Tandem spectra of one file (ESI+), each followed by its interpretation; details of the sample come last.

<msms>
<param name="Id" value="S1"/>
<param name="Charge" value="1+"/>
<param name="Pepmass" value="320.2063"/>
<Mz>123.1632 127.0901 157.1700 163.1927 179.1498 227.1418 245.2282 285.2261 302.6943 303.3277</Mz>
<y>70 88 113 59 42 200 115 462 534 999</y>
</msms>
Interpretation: Composition C15H30NO6+; not identified further. This scan alone may not settle the call. Some main peaks are unassigned, so the spectrum may be mixed. tR 5.3 min.

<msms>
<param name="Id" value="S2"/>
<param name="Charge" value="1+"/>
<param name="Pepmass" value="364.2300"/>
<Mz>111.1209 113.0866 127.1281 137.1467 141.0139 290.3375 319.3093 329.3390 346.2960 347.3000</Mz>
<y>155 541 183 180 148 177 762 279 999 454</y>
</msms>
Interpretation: Ion formula probably C17H34NO7+. This scan alone may not settle the call. Some main peaks are unassigned, so the spectrum may be mixed. tR 5.3 min.

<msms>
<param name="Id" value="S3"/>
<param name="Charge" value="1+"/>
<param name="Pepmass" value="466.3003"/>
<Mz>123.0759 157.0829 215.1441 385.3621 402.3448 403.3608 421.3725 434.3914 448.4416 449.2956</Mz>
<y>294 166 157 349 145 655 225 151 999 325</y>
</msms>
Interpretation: Ion formula probably C22H44NO9+. This scan alone may not settle the call. Some main peaks are unassigned, so the spectrum may be mixed. tR 5.4 min.

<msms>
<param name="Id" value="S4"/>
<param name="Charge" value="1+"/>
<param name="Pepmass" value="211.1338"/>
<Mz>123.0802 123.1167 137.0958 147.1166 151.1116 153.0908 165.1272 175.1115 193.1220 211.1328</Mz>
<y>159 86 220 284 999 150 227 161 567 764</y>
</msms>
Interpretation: Ion C12H19O3+, likely [M+H]+ of C12H18O3; structure open. Confidence 0.84. tR 5.4 min.
Assigned peaks: 123.0802 = C8H11O+; 123.1167 = C9H15+; 137.0958 = C9H13O+; 147.1166 = C11H15+; 151.1116 = C10H15O+; 153.0908 = C9H13O2+; 165.1272 = C11H17O+; 175.1115 = C12H15O+; 193.1220 = C12H17O2+; 211.1328 = C12H19O3+ (precursor)

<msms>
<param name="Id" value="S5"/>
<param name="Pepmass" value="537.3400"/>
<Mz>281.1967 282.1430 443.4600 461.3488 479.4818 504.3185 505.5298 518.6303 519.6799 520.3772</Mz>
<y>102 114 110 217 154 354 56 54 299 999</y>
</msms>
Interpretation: Likely siloxane background ion. This scan alone may not settle the call. Confidence 0.93. tR 5.5 min.

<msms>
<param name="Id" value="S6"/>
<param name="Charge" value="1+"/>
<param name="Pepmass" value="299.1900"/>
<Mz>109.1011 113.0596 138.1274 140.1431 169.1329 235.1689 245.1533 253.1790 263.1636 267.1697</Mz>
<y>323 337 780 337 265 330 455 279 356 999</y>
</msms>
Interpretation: Fragments with one fitting formula: 140.1431 C9H18N+, 138.1274 C9H16N+, 109.1011 C8H13+. No confident formula. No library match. tR 5.5 min.

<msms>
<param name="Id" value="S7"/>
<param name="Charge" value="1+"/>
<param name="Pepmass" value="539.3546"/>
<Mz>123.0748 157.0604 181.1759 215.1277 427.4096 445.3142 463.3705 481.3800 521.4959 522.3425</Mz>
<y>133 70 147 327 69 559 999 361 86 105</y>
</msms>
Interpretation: Ion formula probably C28H52NaO8+. This scan alone may not settle the call. Some main peaks are unassigned, so the spectrum may be mixed. tR 5.5 min.

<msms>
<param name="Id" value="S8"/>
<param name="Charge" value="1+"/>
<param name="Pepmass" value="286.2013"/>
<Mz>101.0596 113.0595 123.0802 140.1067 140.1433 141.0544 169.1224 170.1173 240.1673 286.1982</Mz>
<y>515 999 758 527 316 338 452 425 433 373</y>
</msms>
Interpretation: Ion formula probably C15H28NO4+. This scan alone may not settle the call. Confidence 0.73. tR 5.6 min.
Assigned peaks: 101.0596 = C5H9O2+; 113.0595 = C6H9O2+; 123.0802 = C8H11O+; 140.1067 = C8H14NO+; 140.1433 = C9H18N+; 141.0544 = C7H9O3+; 169.1224 = C10H17O2+; 170.1173 = C9H16NO2+; 286.1982 = C15H28NO4+ (precursor)

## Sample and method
Species: Homo sapiens
Mass spectrometer: LTQ Orbitrap Velos
Preparation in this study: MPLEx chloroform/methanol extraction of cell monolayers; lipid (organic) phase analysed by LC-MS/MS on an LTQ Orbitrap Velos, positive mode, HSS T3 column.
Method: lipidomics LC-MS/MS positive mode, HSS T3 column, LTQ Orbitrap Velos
Time: 48 h
Material: primary human airway epithelial cells
Treatment: icMERS-CoV infection
Study: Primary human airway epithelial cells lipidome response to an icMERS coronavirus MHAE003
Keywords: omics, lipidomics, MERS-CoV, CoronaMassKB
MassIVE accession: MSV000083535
